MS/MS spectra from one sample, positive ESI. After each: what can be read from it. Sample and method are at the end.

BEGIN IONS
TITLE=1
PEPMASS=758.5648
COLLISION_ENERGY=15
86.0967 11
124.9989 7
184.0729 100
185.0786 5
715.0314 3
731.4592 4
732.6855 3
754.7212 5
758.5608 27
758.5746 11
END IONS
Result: A weak lead: PC 34:2, C42H80NO8P, [M+H]+. This scan alone may not settle the call. Confidence 0.50. The spectrum may be mixed. Observed at 11.1 min.
Fragment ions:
  m/z 758.5746 C42H81NO8P+ (precursor)
  m/z 184.0729 C5H15NO4P+
  m/z 124.9989 C2H6O4P+
  m/z 86.0967 C5H12N+

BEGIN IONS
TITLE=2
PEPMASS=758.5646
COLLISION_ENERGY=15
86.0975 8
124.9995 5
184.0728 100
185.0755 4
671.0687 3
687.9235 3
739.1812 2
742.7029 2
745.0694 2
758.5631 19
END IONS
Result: Lipid PC 34:2 (C42H80NO8P, [M+H]+); chains and positions are not fixed. This scan alone may not settle the call. Confidence 0.92. The spectrum may be mixed. Observed at 11.0 min.
Fragment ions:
  m/z 758.5631 C42H81NO8P+ (precursor)
  m/z 184.0728 C5H15NO4P+
  m/z 124.9995 C2H6O4P+
  m/z 86.0975 C5H12N+

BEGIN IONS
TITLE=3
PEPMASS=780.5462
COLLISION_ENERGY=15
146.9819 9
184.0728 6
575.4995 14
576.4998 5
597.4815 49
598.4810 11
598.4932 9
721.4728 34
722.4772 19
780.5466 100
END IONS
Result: A weak lead: PC 34:2, C42H80NO8P, [M+Na]+. Confidence 0.59. Observed at 10.4 min.
Fragment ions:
  m/z 780.5466 C42H80NNaO8P+ (precursor)
  m/z 722.4772 C38H70NNaO8P+ loss of C4H10
  m/z 146.9819 C2H5NaO4P+

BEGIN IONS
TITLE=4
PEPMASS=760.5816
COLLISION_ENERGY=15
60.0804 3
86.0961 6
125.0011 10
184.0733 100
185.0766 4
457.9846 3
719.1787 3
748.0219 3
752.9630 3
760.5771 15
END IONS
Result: Probably PC 34:1, C42H82NO8P, as [M+H]+. Confidence 0.88. The spectrum may be mixed. Observed at 12.1 min.
Fragment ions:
  m/z 184.0733 C5H15NO4P+
  m/z 125.0011 C2H6O4P+
  m/z 86.0961 C5H12N+

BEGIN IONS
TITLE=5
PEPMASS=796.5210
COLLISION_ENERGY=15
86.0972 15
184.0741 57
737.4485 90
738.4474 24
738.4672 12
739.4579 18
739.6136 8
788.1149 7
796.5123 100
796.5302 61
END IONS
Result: Mass differences fit C3H9N to 737.4485. The spectrum may be mixed. Observed at 10.5 min.

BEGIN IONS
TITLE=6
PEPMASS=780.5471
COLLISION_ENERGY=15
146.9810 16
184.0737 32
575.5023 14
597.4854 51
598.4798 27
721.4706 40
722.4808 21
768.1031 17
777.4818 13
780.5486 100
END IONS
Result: Probably PC 34:2, C42H80NO8P, as [M+Na]+. The spectrum may be mixed. Observed at 10.9 min.

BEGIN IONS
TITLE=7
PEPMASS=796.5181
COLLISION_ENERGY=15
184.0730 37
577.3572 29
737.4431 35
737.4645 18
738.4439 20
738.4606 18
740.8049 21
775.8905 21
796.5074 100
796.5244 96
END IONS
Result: Ion formula probably C42H80KNO8P+. Another ion of the same compound would help confirm this. The spectrum may be mixed. Observed at 11.0 min.

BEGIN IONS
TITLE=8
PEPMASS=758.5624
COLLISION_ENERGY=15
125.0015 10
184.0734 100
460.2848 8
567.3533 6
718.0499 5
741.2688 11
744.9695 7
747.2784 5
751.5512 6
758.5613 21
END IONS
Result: C42H81NO8P+; most likely C42H80NO8P as [M+H]+. No structure assigned. Class: Glycerophospholipids. Confidence 0.74. The spectrum may be mixed. Observed at 11.4 min.
Fragment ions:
  m/z 460.2848 C23H43NO6P+
  m/z 184.0734 C5H15NO4P+

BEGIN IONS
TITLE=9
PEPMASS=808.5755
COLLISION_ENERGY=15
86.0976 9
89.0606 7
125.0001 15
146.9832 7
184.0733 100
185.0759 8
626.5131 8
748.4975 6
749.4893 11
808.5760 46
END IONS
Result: Ion formula probably C44H84NNaO8P+. Class: Glycerophospholipids. This scan alone may not settle the call. Confidence 0.87. The spectrum may be mixed. Observed at 10.1 min.
Fragment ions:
  m/z 808.5760 C44H84NNaO8P+ (precursor)
  m/z 146.9832 C4H4O4P+
  m/z 86.0976 C5H12N+

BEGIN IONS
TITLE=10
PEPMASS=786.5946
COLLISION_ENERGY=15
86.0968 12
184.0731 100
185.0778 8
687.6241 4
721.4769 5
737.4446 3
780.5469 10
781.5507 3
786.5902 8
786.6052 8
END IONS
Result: Composition C44H85NO8P+; not identified further. Class: Glycerophospholipids. This scan alone may not settle the call. Confidence 0.94. The spectrum may be mixed. Observed at 10.4 min.
Fragment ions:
  m/z 786.6052 C44H85NO8P+ (precursor)
  m/z 184.0731 C5H15NO4P+
  m/z 86.0968 C5H12N+

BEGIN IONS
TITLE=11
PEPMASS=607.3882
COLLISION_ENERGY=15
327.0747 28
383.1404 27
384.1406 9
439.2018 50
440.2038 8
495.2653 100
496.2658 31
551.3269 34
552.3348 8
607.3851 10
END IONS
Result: C38H56O4P+; most likely C38H55O4P as [M+H]+. No structure assigned. Class: Organic phosphoric acids and derivatives. Confidence 0.82. Observed at 11.9 min.
Fragment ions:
  m/z 607.3851 C38H56O4P+ (precursor)
  m/z 551.3269 C34H48O4P+ loss of C4H8
  m/z 495.2653 C30H40O4P+
  m/z 439.2018 C26H32O4P+
  m/z 383.1404 C22H24O4P+
Structure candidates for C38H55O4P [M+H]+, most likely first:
  CC(C)(C)c1ccc(OP(=O)(Oc2ccc(C(C)(C)C)cc2C(C)(C)C)Oc2ccc(C(C)(C)C)cc2C(C)(C)C)cc1 (in silico) (0.20)
  not listed (0.80)

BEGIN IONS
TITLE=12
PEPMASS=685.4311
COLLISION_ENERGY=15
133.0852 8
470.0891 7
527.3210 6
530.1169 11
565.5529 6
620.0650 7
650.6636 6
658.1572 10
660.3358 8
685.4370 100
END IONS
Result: Ion formula probably C42H63NaO4P+. Another ion of the same compound would help confirm this. The spectrum may be mixed. Observed at 12.0 min.

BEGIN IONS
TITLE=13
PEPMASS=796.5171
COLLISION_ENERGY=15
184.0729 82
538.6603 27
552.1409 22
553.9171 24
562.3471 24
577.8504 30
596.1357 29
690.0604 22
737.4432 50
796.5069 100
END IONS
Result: Mass differences fit C3H9N to 737.4432. The spectrum may be mixed. Observed at 11.2 min.

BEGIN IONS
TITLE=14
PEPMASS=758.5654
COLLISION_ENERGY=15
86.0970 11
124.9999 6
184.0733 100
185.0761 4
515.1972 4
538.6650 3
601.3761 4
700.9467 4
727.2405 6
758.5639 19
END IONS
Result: Lipid PC 34:2 (C42H80NO8P, [M+H]+); chains and positions are not fixed. This scan alone may not settle the call. Confidence 0.90. The spectrum may be mixed. Observed at 11.3 min.
Fragment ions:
  m/z 758.5639 C42H81NO8P+ (precursor)
  m/z 184.0733 C5H15NO4P+
  m/z 124.9999 C2H6O4P+
  m/z 86.0970 C5H12N+

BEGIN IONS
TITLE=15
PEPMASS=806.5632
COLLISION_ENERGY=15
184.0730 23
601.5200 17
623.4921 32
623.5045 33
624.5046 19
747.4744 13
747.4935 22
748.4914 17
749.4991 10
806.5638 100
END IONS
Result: Mass differences fit C3H9N to 747.4935. The spectrum may be mixed. Observed at 10.7 min.

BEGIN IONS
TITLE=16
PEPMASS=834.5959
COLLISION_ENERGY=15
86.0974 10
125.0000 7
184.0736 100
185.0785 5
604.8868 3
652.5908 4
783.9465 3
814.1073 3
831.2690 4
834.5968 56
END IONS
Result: Lipid PC 40:6 (C48H84NO8P, [M+H]+); chains and positions are not fixed. This scan alone may not settle the call. Confidence 0.91. The spectrum may be mixed. Observed at 11.2 min.
Fragment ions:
  m/z 834.5968 C48H85NO8P+ (precursor)
  m/z 184.0736 C5H15NO4P+
  m/z 125.0000 C2H6O4P+
  m/z 86.0974 C5H12N+

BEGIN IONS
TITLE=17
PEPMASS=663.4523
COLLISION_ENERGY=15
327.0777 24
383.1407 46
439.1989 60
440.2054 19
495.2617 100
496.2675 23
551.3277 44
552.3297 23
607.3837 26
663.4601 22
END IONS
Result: Composition C42H64O4P+; not identified further. This scan alone may not settle the call. The spectrum may be mixed. Observed at 12.0 min.

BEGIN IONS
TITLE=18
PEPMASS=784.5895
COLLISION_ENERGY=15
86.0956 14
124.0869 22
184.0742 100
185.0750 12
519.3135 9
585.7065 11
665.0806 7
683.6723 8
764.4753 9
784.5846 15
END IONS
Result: Unknown. The spectrum may be mixed. Observed at 11.7 min.

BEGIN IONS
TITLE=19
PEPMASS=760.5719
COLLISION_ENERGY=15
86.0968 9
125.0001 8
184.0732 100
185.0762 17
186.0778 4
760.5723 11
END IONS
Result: Probably PC 34:2, C42H80NO8P, as [M+H]+. What was isolated is the M+2 isotope of that ion. Confidence 0.87. Observed at 10.1 min.

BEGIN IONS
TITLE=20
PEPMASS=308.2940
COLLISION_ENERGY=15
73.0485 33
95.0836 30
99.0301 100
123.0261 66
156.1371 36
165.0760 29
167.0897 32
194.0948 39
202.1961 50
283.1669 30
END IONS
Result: Ion formula probably C20H38NO+. This scan alone may not settle the call. Much of the strong signal is not assigned to this ion. Observed at 10.2 min.

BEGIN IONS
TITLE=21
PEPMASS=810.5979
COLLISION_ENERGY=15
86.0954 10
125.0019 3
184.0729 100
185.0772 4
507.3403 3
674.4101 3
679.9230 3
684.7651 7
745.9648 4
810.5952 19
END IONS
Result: C46H85NO8P+; most likely C46H84NO8P as [M+H]+. No structure assigned. Class: Glycerophospholipids. This scan alone may not settle the call. Confidence 0.88. The spectrum may be mixed. Observed at 11.7 min.
Fragment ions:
  m/z 810.5952 C46H85NO8P+ (precursor)
  m/z 184.0729 C5H15NO4P+

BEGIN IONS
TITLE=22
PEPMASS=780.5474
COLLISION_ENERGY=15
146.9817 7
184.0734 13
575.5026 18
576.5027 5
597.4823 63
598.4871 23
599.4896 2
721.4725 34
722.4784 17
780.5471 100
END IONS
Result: A weak lead: PC 34:2, C42H80NO8P, [M+Na]+. Confidence 0.59. Observed at 10.5 min.
Fragment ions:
  m/z 780.5471 C42H80NNaO8P+ (precursor)
  m/z 722.4784 C38H70NNaO8P+ loss of C4H10
  m/z 576.5027 C36H66NO4+
  m/z 146.9817 C2H5NaO4P+

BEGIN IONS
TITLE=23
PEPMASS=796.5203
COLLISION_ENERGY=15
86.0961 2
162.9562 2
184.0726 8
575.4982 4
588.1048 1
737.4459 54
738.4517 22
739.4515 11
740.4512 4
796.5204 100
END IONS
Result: Ion formula probably C42H80KNO8P+. Another ion of the same compound would help confirm this. Observed at 10.0 min.

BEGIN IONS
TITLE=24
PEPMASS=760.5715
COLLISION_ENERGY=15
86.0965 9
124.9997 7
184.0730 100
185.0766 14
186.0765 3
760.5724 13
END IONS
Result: Probably PC 34:2, C42H80NO8P, as [M+H]+. What was isolated is the M+2 isotope of that ion. Confidence 0.77. The spectrum may be mixed. Observed at 10.4 min.

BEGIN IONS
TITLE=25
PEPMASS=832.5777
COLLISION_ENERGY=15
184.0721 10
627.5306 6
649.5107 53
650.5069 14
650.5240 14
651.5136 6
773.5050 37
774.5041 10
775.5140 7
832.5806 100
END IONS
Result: Ion formula probably C46H84NNaO8P+. Class: Glycerophospholipids. Confidence 0.77. Observed at 12.0 min.
Fragment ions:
  m/z 832.5806 C46H84NNaO8P+ (precursor)
  m/z 775.5140 C42H75NNaO8P+•
  m/z 774.5041 C42H74NNaO8P+ loss of C4H10
  m/z 773.5050 C43H75NaO8P+ loss of C3H9N

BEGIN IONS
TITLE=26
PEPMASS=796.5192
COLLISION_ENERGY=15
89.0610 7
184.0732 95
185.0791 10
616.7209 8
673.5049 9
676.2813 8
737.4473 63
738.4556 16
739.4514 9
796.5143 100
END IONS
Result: Mass differences fit C3H9N to 737.4473. The spectrum may be mixed. Observed at 10.7 min.

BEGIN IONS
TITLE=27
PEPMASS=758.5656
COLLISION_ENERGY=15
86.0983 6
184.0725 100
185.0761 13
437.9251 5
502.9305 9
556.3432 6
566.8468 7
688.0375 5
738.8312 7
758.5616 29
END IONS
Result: C42H81NO8P+; most likely C42H80NO8P as [M+H]+. No structure assigned. Class: Glycerophospholipids. Confidence 0.74. The spectrum may be mixed. Observed at 11.6 min.
Fragment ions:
  m/z 758.5616 C42H81NO8P+ (precursor)
  m/z 184.0725 C5H15NO4P+

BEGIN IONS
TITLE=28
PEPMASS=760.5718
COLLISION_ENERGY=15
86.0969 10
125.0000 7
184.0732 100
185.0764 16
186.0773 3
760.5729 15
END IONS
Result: Probably PC 34:2, C42H80NO8P, as [M+H]+. What was isolated is the M+2 isotope of that ion. Confidence 0.87. Observed at 10.3 min.

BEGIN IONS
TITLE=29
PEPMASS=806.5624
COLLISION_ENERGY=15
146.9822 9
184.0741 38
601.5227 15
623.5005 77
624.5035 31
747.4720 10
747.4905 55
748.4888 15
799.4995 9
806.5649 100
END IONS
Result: A weak lead: PC 38:6, C46H80NO8P, [M+H]+. Confidence 0.58. The spectrum may be mixed. Observed at 10.6 min.
Fragment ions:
  m/z 806.5649 C46H81NO8P+ (precursor)
  m/z 748.4888 C42H71NO8P+ loss of C4H10
  m/z 184.0741 C5H15NO4P+

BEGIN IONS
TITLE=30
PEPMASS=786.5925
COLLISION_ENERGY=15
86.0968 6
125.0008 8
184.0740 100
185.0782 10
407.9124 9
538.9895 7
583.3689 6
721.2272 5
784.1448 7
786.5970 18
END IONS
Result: Ion formula probably C44H85NO8P+. This scan alone may not settle the call. Confidence 0.87. The spectrum may be mixed. Observed at 12.1 min.
Fragment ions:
  m/z 786.5970 C44H85NO8P+ (precursor)
  m/z 184.0740 C5H15NO4P+
  m/z 125.0008 C2H6O4P+
  m/z 86.0968 C5H12N+

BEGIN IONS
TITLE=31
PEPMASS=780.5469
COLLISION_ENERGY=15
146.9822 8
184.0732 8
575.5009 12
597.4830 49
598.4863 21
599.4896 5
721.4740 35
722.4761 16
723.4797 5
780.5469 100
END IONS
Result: A weak lead: PC 34:2, C42H80NO8P, [M+Na]+. Confidence 0.60. Observed at 10.1 min.
Fragment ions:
  m/z 780.5469 C42H80NNaO8P+ (precursor)
  m/z 721.4740 C39H71NaO8P+ loss of C3H9N
  m/z 146.9822 C2H5NaO4P+

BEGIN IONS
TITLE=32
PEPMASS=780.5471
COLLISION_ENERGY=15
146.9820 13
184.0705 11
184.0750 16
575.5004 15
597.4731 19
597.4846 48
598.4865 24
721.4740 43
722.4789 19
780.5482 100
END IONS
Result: A weak lead: PC 34:2, C42H80NO8P, [M+Na]+. Confidence 0.58. The spectrum may be mixed. Observed at 10.6 min.
Fragment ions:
  m/z 780.5482 C42H80NNaO8P+ (precursor)
  m/z 721.4740 C39H71NaO8P+ loss of C3H9N
  m/z 146.9820 C2H5NaO4P+

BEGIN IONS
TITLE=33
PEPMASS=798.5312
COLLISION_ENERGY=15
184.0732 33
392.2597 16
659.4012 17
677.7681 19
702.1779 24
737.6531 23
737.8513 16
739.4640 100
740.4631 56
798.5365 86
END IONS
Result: Mass differences fit C3H9N to 739.4640. The spectrum may be mixed. Observed at 12.1 min.

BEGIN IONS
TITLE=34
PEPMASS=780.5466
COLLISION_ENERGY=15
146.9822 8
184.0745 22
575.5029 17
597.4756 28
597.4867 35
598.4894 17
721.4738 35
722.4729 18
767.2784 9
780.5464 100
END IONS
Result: Probably PC 34:2, C42H80NO8P, as [M+Na]+. Confidence 0.88. The spectrum may be mixed. Observed at 10.8 min.
Fragment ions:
  m/z 780.5464 C42H80NNaO8P+ (precursor)
  m/z 722.4729 C38H70NNaO8P+ loss of C4H10
  m/z 721.4738 C39H71NaO8P+ loss of C3H9N
  m/z 146.9822 C2H5NaO4P+

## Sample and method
Acquired on: Waters SYNAPT G2-S
